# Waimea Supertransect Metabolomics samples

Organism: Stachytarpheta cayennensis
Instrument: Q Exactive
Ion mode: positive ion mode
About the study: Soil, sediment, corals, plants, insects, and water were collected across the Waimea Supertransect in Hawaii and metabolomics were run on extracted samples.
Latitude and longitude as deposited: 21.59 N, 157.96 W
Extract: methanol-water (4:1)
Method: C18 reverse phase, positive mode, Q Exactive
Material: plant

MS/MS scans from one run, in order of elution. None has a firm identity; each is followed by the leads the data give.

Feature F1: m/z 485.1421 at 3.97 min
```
• 85.0289 → 9 [C4H5O2+]
• 95.0858 → 12 [C7H11+]
• 107.0856 → 5 [C8H11+]
• 119.0861 → 6 [C9H11+]
• 131.0858 → 5 [C10H11+]
• 133.1011 → 8 [C10H13+]
• 145.1013 → 11 [C11H13+]
• 159.1170 → 8 [C12H15+]
• 161.1323 → 7 [C12H17+]
• 173.1329 → 5 [C13H17+]
• 175.1485 → 5 [C13H19+]
• 177.0544 → 27 [C10H9O3+]
• 187.1481 → 5 [C14H19+]
• 189.1632 → 5 [C14H21+]
• 191.0699 → 9 [C11H11O3+]
• 191.1792 → 6
• 197.0207 → 25 [C10H6NaO3+]
• 199.0371 → 9 [C10H8NaO3+]
• 201.1638 → 18 [C15H21+]
• 203.1430 → 7 [C14H19O+]
• 219.1737 → 12 [C15H23O+]
• 229.0469 → 100 [C11H10NaO4+]
• 231.0625 → 25 [C11H12NaO4+]
• 245.0427 → 8 [C11H10NaO5+]
• 247.0569 → 24
• 261.0739 → 23 [C12H14NaO5+]
• 393.0913 → 10
• 407.1089 → 7
• 421.0877 → 11
• 425.1180 → 13
• 435.1039 → 10
• 439.1355 → 69 [C22H24NaO8+ (CH2O2 lost)]
• 439.1924 → 7
• 453.1170 → 37 [C22H22NaO9+ (CH4O lost)]
• 467.1314 → 10 [C23H24NaO9+ (H2O lost)]
• 485.1428 → 57 [C23H26NaO10+ precursor]
```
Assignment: C23H26NaO10+; most likely C23H26O10 as [M+Na]+. No structure assigned. This scan alone may not settle the call.

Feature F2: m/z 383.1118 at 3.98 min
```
• 119.0855 → 5 [C9H11+]
• 131.0493 → 7 [C9H7O+]
• 147.0440 → 17 [C9H7O2+]
• 148.0516 → 9
• 159.0440 → 35 [C10H7O2+]
• 175.0388 → 55 [C10H7O3+]
• 176.0467 → 100 [C10H8O3+•]
• 177.0547 → 19 [C10H9O3+]
• 178.0779 → 5
• 189.0546 → 16 [C11H9O3+]
• 190.0622 → 26 [C11H10O3+•]
• 191.0701 → 87 [C11H11O3+]
• 192.0783 → 7
• 193.0494 → 7 [C10H9O4+]
• 193.1020 → 6 [C15H13+]
• 207.0650 → 6 [C11H11O4+]
• 221.0959 → 12 [C16H13O+]
• 233.0961 → 6 [C17H13O+]
• 235.0755 → 5 [C16H11O2+]
• 249.0909 → 22 [C17H13O2+]
• 251.1071 → 5 [C17H15O2+]
• 261.0914 → 6 [C18H13O2+]
• 263.0711 → 6 [C17H11O3+]
• 267.1015 → 6 [C17H15O3+]
• 277.0859 → 43 [C18H13O3+]
• 278.0940 → 5
• 289.0854 → 5 [C19H13O3+ (C2H6O4 lost)]
• 295.0958 → 10
• 305.0805 → 69 [C19H13O4+ (C2H6O3 lost)]
• 307.0964 → 7 [C19H15O4+ (C2H4O3 lost)]
• 323.0900 → 16
• 333.0752 → 35 [C20H13O5+ (CH6O2 lost)]
• 337.1071 → 20 [C20H17O5+ (CH2O2 lost)]
• 351.0851 → 20
• 365.1009 → 20
• 383.1103 → 20 [C21H19O7+ precursor]
```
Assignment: C21H19O7+; most likely C21H18O7 as [M+H]+. No structure assigned.

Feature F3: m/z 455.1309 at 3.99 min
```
• 191.0698 → 5 [C11H11O3+]
• 197.0207 → 24 [C10H6NaO3+]
• 198.0285 → 26 [C10H7NaO3+•]
• 199.0364 → 21 [C10H8NaO3+]
• 202.0598 → 5
• 229.0468 → 100 [C11H10NaO4+]
• 230.0544 → 6
• 231.0625 → 38 [C11H12NaO4+]
• 247.0571 → 8 [C11H12NaO5+]
• 345.0734 → 6
• 373.0678 → 19
• 377.0987 → 15
• 379.1144 → 7
• 405.0939 → 31
• 409.1244 → 6
• 423.1045 → 21 [C21H20NaO8+ (CH4O lost)]
• 437.1204 → 30 [C22H22NaO8+ (H2O lost)]
• 455.1323 → 33 [C22H24NaO9+ precursor]
```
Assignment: Best ion formula, uncertain: C22H24NaO9+.

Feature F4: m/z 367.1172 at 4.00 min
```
• 189.0550 → 5 [C11H9O3+]
• 192.0939 → 5
• 193.1017 → 5 [C15H13+]
• 205.1010 → 12 [C16H13+]
• 217.1010 → 4 [C17H13+]
• 219.0806 → 5 [C16H11O+]
• 220.0875 → 7
• 221.0962 → 17 [C16H13O+]
• 223.1115 → 10 [C16H15O+]
• 227.0335 → 12 [C13H7O4+]
• 233.0958 → 26 [C17H13O+]
• 234.1041 → 4
• 235.1117 → 5 [C17H15O+]
• 237.0909 → 4 [C16H13O2+]
• 245.0443 → 5 [C13H9O5+]
• 247.0753 → 7 [C17H11O2+]
• 248.0829 → 10
• 249.0905 → 14 [C17H13O2+]
• 251.1061 → 11 [C17H15O2+]
• 261.0906 → 29 [C18H13O2+]
• 263.1066 → 10 [C18H15O2+]
• 274.0627 → 10
• 275.0698 → 6 [C18H11O3+ (C3H8O3 lost)]
• 279.1009 → 18 [C18H15O3+ (C3H4O3 lost)]
• 280.0728 → 4
• 281.1166 → 10 [C18H17O3+ (C3H2O3 lost)]
• 289.0852 → 51
• 291.1006 → 13
• 307.0958 → 26
• 317.0800 → 29
• 320.0677 → 8
• 321.1119 → 10 [C20H17O4+ (CH2O2 lost)]
• 335.0909 → 100 [C20H15O5+ (CH4O lost)]
• 349.1062 → 14
• 353.1015 → 22 [C20H17O6+ (CH2 lost)]
• 367.1152 → 21 [C21H19O6+ precursor]
```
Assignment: C21H19O6+; most likely C21H18O6 as [M+H]+. No structure assigned.

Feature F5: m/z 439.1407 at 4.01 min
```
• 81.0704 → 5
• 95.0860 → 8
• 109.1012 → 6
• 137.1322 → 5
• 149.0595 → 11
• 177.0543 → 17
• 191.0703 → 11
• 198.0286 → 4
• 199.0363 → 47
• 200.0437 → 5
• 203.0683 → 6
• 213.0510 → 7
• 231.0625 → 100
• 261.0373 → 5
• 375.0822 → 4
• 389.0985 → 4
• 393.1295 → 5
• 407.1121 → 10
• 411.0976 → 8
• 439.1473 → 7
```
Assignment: Low-mass fragments fit 137.1322 C10H17+, 109.1012 C8H13+, 95.0860 C7H11+.

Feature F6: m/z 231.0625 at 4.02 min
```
• 81.0340 → 4 [C5H5O+]
• 85.0290 → 5 [C4H5O2+]
• 157.1011 → 5
• 185.1322 → 9
• 199.0363 → 100 [C10H8NaO3+ (CH4O lost)]
• 203.0686 → 12 [C10H12NaO3+ (CO lost)]
• 213.0520 → 37 [C11H10NaO3+ (H2O lost)]
• 213.1270 → 23
• 231.0625 → 82 [C11H12NaO4+ precursor]
```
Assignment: Best ion formula, uncertain: C11H12NaO4+.

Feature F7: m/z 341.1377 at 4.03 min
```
• 159.1166 → 7 [C12H15+]
• 207.1166 → 7 [C16H15+]
• 235.1115 → 10 [C17H15O+]
• 263.1061 → 10 [C18H15O2+ (C2H6O3 lost)]
• 265.1218 → 7 [C18H17O2+ (C2H4O3 lost)]
• 281.1166 → 5 [C18H17O3+ (C2H4O2 lost)]
• 291.1012 → 22 [C19H15O3+ (CH6O2 lost)]
• 309.1115 → 100 [C19H17O4+ (CH4O lost)]
• 327.1220 → 17 [C19H19O5+ (CH2 lost)]
```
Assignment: C20H21O5+; most likely C20H20O5 as [M+H]+. No structure assigned.

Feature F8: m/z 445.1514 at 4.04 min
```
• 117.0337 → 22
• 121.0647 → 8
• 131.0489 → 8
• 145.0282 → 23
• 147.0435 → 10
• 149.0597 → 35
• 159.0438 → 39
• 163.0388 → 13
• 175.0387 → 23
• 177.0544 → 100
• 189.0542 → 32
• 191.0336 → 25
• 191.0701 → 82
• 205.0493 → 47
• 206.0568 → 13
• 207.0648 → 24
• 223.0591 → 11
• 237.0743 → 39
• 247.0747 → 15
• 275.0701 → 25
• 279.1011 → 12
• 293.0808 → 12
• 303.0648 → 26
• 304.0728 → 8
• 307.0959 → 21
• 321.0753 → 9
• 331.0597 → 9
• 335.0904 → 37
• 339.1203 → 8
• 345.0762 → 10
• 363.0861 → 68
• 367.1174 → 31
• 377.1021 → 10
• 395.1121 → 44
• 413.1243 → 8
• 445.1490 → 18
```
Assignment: Low-mass fragments fit 131.0489 C9H7O+, 121.0647 C8H9O+.

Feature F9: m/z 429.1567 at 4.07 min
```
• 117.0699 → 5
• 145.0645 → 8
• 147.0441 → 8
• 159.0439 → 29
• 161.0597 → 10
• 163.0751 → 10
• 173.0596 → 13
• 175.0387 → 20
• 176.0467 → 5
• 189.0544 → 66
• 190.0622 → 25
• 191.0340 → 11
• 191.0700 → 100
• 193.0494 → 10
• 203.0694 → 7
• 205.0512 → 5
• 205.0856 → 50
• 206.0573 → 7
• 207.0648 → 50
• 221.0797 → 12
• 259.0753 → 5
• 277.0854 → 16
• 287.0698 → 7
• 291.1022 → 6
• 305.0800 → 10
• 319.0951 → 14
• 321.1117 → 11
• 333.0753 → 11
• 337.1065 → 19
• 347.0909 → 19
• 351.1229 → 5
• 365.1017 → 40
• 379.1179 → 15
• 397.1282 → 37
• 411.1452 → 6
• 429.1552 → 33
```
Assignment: Reads as calcium adduct ion (CaC16H34O8Cl+).

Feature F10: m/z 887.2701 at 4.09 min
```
• 197.0210 → 21 [C10H6NaO3+]
• 198.0286 → 12 [C10H7NaO3+•]
• 199.0366 → 14 [C10H8NaO3+]
• 229.0469 → 100 [C11H10NaO4+]
• 231.0629 → 19 [C11H12NaO4+]
• 345.0752 → 4 [C21H13O5+]
• 373.0677 → 15 [C20H14NaO6+]
• 377.0996 → 6 [C20H18NaO6+]
• 405.0931 → 23
• 409.1264 → 5 [C21H22NaO7+]
• 423.1043 → 19 [C21H20NaO8+]
• 437.1204 → 75 [C22H22NaO8+]
• 455.1306 → 72 [C22H24NaO9+]
```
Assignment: Best ion formula, uncertain: C44H48NaO18+.

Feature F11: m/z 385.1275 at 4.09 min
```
• 189.0547 → 12 [C11H9O3+]
• 191.0701 → 17 [C11H11O3+]
• 191.0859 → 9 [C15H11+]
• 192.0925 → 16
• 205.1010 → 9 [C16H13+]
• 206.1086 → 9
• 207.1168 → 27 [C16H15+]
• 209.0959 → 17 [C15H13O+]
• 219.0802 → 21 [C16H11O+]
• 221.0961 → 9 [C16H13O+]
• 223.1121 → 11 [C16H15O+]
• 233.0961 → 19 [C17H13O+]
• 235.1115 → 24 [C17H15O+]
• 237.0907 → 19 [C16H13O2+]
• 247.0751 → 41 [C17H11O2+]
• 251.1064 → 37 [C17H15O2+]
• 255.1006 → 12
• 261.0906 → 13 [C18H13O2+]
• 263.1058 → 28
• 265.0859 → 24 [C17H13O3+]
• 265.1223 → 19 [C18H17O2+]
• 275.0695 → 23
• 279.1012 → 100 [C18H15O3+]
• 283.0959 → 26 [C17H15O4+]
• 289.0853 → 14 [C19H13O3+ (C2H8O4 lost)]
• 293.0806 → 17 [C18H13O4+ (C3H8O3 lost)]
• 307.0957 → 39
• 311.1270 → 48
• 317.0812 → 14 [C20H13O4+ (CH8O3 lost)]
• 321.0754 → 15 [C19H13O5+ (C2H8O2 lost)]
• 325.1066 → 11 [C19H17O5+ (C2H4O2 lost)]
• 335.0905 → 34
• 339.1207 → 10
• 353.1017 → 43 [C20H17O6+ (CH4O lost)]
• 367.1176 → 9 [C21H19O6+ (H2O lost)]
• 385.1278 → 19 [C21H21O7+ precursor]
```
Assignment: C21H21O7+; most likely C21H20O7 as [M+H]+. No structure assigned.
Structure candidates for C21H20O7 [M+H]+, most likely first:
- 22% COC(=O)C12C3=CC=CC1C1(CC(c4ccoc4)OC1=O)C(C)CC2OC3=O
- 78% not listed

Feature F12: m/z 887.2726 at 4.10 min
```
• 197.0210 → 22 [C10H6NaO3+]
• 198.0284 → 13 [C10H7NaO3+•]
• 199.0369 → 10 [C10H8NaO3+]
• 229.0470 → 100 [C11H10NaO4+]
• 231.0628 → 17 [C11H12NaO4+]
• 373.0678 → 13 [C20H14NaO6+]
• 377.0983 → 9
• 405.0947 → 25 [C21H18NaO7+]
• 423.1050 → 15 [C21H20NaO8+]
• 437.1201 → 73 [C22H22NaO8+]
• 455.1307 → 69 [C22H24NaO9+]
```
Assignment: Best ion formula, uncertain: C44H48NaO18+.

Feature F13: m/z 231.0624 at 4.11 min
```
• 157.1017 → 5
• 178.0453 → 5
• 183.0390 → 5
• 185.1324 → 7
• 190.0456 → 7
• 192.0439 → 4
• 199.0364 → 100 [C10H8NaO3+ (CH4O lost)]
• 203.0674 → 17 [C10H12NaO3+ (CO lost)]
• 208.0571 → 6
• 213.0520 → 35 [C11H10NaO3+ (H2O lost)]
• 213.1272 → 11
• 231.0626 → 89 [C11H12NaO4+ precursor]
```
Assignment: C11H12NaO4+; most likely C11H12O4 as [M+Na]+. No structure assigned. This scan alone may not settle the call.

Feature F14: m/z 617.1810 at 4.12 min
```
• 191.0702 → 6 [C11H11O3+]
• 197.0208 → 26 [C10H6NaO3+]
• 198.0287 → 10
• 199.0370 → 11 [C10H8NaO3+]
• 229.0469 → 100 [C11H10NaO4+]
• 231.0624 → 22 [C11H12NaO4+]
• 373.0676 → 18
• 377.1006 → 4 [C20H18NaO6+]
• 405.0939 → 18 [C21H18NaO7+]
• 437.1201 → 39 [C22H22NaO8+]
```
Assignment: C28H34NaO14+; most likely C28H34O14 as [M+Na]+. No structure assigned.

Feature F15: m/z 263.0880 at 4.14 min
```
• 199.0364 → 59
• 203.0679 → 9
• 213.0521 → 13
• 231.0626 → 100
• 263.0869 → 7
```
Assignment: Neutral losses: CH4O to 231.0626. Ranked ion formulas (unconfirmed): C10H19N2O2S2+, score 0.80. Assuming C10H19N2O2S2+: fragments: 231.0626 C9H15N2OS2+, 213.0521 C9H13N2S2+, 203.0679 C8H15N2S2+, 199.0364 C8H11N2S2+.

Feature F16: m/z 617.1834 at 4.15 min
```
• 191.0706 → 7 [C11H11O3+]
• 197.0208 → 28 [C10H6NaO3+]
• 198.0282 → 7
• 199.0364 → 9 [C10H8NaO3+]
• 203.0525 → 5 [C6H12NaO6+]
• 229.0469 → 100 [C11H10NaO4+]
• 231.0626 → 16 [C11H12NaO4+]
• 373.0681 → 20
• 377.0998 → 4 [C20H18NaO6+]
• 405.0939 → 21 [C21H18NaO7+]
• 437.1201 → 39 [C22H22NaO8+]
```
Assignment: C28H34NaO14+; most likely C28H34O14 as [M+Na]+. No structure assigned.
